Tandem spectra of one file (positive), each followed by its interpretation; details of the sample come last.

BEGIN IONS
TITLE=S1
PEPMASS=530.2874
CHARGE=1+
387.2879 100
67.0549 68 C5H7+
91.0546 68 C7H7+
79.0548 53 C6H7+
388.2915 51
93.0703 47 C7H9+
81.0704 46 C6H9+
103.0393 38 C4H7O3+
57.0342 36 C3H5O+
105.0702 34 C8H9+
95.0859 32 C7H11+
104.1072 31 C5H14NO+
389.3111 29
184.0732 25 C5H15NO4P+
119.0856 24 C9H11+
62.0607 20 C2H8NO+
107.0856 19 C8H11+
389.2664 18
86.0968 17 C5H12N+
55.0550 17 C4H7+
131.0855 16 C10H11+
133.1011 15 C10H13+
69.0705 15 C5H9+
117.0701 12 C9H9+
121.1011 12 C9H13+
146.9819 11
98.9846 9 H4O4P+
92.0577 9
END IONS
Ion formula probably C26H45NO8P+. RT = 172 s

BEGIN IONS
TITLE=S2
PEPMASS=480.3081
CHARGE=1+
339.2888 100
86.0969 34 C5H12N+
62.0607 30 C2H8NO+
104.1073 29 C5H14NO+
69.0705 25 C5H9+
340.2923 22
184.0734 20 C5H15NO4P+
95.0859 17 C7H11+
55.0550 16 C4H7+
124.9999 16 C2H6O4P+
67.0549 16 C5H7+
81.0704 15 C6H9+
83.0860 14 C6H11+
478.3292 14
337.2733 12 C21H37O3+
308.2945 10 C20H38NO+
98.9846 10 H4O4P+
97.1015 9 C7H13+
338.2767 9
57.0707 9 C4H9+
109.1014 8 C8H13+
57.0342 8 C3H5O+
121.1013 7 C9H13+
93.0703 7 C7H9+
155.0103 7 C3H8O5P+
462.2972 6 C23H45NO6P+
79.0548 6 C6H7+
71.0736 5
END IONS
Composition C23H47NO7P+; not identified further. RT = 172 s

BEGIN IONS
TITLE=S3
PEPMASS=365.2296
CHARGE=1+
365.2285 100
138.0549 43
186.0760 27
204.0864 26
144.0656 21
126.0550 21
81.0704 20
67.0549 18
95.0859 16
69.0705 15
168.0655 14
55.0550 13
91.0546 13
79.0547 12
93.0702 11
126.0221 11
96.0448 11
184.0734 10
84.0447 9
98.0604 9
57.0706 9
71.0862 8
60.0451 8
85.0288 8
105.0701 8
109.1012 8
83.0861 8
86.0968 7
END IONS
Small ions: 144.0656 C6H10NO3+, 109.1012 C8H13+, 105.0701 C8H9+, 98.0604 C5H8NO+, 96.0448 C5H6NO+, 95.0859 C7H11+, 93.0702 C7H9+, 91.0546 C7H7+, 86.0968 C5H12N+, 85.0288 C4H5O2+, 84.0447 C4H6NO+, 83.0861 C6H11+, 81.0704 C6H9+, 79.0547 C6H7+, 71.0862 C5H11+, 69.0705 C5H9+, 67.0549 C5H7+, 60.0451 C2H6NO+, 57.0706 C4H9+, 55.0550 C4H7+. Commonly read as 91.0546 (benzyl or tropylium), 84.0447 (glutamate or glutamine fragment), though other structures fit. RT = 173 s

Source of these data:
Acquired on: Q Exactive
Study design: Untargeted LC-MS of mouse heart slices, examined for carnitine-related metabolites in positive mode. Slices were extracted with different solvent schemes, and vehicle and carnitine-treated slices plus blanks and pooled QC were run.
Method: C8 column, positive mode, Q Exactive
Run type: pooled QC
Project: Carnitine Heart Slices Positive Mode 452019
